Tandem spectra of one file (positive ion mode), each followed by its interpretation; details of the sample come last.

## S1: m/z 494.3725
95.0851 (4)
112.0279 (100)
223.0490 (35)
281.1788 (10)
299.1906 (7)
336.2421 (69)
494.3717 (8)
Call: Ranked ion formulas (unconfirmed): C31H48N3O2+ (score 0.12, explains 100%). tR 13.5 min.

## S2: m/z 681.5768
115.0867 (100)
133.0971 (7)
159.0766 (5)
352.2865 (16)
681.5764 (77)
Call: [M+H]+ of C40H76N2O6; a weak lead is CCCCCCCCCCCCCC(CC(=O)NC(CCCN)C(=O)O)OC(=O)CC(O)CCCCCCCC1CC1CCCCCC or something close to it. Likely class: Carboxylic acids and derivatives. tR 21.2 min.
Fragment ions: 681.5764: C40H77N2O6+ precursor; 352.2865: C21H38NO3+; 159.0766: C6H11N2O3+; 133.0971: C5H13N2O2+; 115.0867: C5H11N2O+
Ranked candidates for C40H76N2O6 [M+H]+: CCCCCCCCCCCCCC(CC(=O)NC(CCCN)C(=O)O)OC(=O)C(O)CCCCCCCCC1CC1CCCCCC 30%; CCCCCCCCCCCCCC(CC(=O)NC(CCCN)C(=O)O)OC(=O)CC(O)CCCCCCCC1CC1CCCCCC 24%; something else 46%

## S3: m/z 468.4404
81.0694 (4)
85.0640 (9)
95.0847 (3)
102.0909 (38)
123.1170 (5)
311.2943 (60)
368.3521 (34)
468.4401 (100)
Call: Likely CCCCCCCCCCCCCCCCCC(=O)OCCN1C(C)(C)CC(O)CC1(C)C or a close isomer (C29H57NO3, [M+H]+). tR 15.0 min.
Fragment ions: 468.4401: C29H58NO3+ precursor; 368.3521: C23H46NO2+; 311.2943: C20H39O2+; 123.1170: C9H15+; 102.0909: C5H12NO+; 95.0847: C7H11+; 85.0640: C5H9O+; 81.0694: C6H9+
Ranked candidates for C29H57NO3 [M+H]+: CCCCCCCCCCCCCCCCCC(=O)OCCN1C(C)(C)CC(O)CC1(C)C 71%; something else 29%

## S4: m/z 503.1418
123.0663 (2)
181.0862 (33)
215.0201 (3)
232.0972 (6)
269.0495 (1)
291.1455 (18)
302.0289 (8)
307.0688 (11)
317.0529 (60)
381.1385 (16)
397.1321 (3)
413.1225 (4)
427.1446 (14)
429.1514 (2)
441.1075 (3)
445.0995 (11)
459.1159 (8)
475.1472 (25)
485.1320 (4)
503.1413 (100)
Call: Likely formula C23H26N4O5S2 ([M+H]+, ion C23H27N4O5S2+). tR 6.8 min.
Fragment ions: 503.1413: C23H27N4O5S2+ precursor; 485.1320: C23H25N4O4S2+; 475.1472: C22H27N4O4S2+; 459.1159: C21H23N4O4S2+; 445.0995: C20H21N4O4S2+; 441.1075: C21H21N4O3S2+; 232.0972: C13H14NO3+; 181.0862: C10H13O3+

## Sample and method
Sample origin: Burkholderia cenocepacia
Acquired on: impact II
Preparation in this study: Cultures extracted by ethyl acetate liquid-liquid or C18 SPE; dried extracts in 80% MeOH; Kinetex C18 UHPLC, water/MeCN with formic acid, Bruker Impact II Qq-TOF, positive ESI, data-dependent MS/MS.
Dose: 30 uM
Time: 24 h
Medium: SCFM2
Extract: ethyl acetate liquid-liquid
Strain: J2315
Dataset: Burkholderia trimethoprim SCFM2vsLB
